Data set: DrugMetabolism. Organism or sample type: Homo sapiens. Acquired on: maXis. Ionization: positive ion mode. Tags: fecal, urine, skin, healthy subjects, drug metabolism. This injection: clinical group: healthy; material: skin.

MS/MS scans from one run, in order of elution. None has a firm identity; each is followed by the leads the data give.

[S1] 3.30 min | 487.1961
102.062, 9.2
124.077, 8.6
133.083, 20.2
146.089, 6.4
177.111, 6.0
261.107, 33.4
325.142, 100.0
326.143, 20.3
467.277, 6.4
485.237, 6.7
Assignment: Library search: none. No formula scored well. Precursor loses C6H10O5 to 325.142. By mass alone: 124.077 C7H10NO+.

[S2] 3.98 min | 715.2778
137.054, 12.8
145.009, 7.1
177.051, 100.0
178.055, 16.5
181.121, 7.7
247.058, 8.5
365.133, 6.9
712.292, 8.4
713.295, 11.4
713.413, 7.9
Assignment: Tentative composition C40H43O12+. A better scan would help confirm this. Some main peaks are unassigned, so the spectrum may be mixed.

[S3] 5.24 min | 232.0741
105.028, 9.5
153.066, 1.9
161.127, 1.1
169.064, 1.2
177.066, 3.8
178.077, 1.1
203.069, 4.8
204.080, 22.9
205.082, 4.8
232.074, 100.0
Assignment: Tentative composition C16H10NO+. Another ion of the same compound would help confirm this.

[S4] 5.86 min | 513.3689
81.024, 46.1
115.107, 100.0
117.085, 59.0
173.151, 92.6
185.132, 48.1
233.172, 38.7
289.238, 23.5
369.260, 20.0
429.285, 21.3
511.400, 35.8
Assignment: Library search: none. No formula scored well.

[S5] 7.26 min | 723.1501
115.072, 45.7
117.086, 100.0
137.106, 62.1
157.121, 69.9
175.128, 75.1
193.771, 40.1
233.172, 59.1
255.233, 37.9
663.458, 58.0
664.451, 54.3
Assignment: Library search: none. No formula scored well.
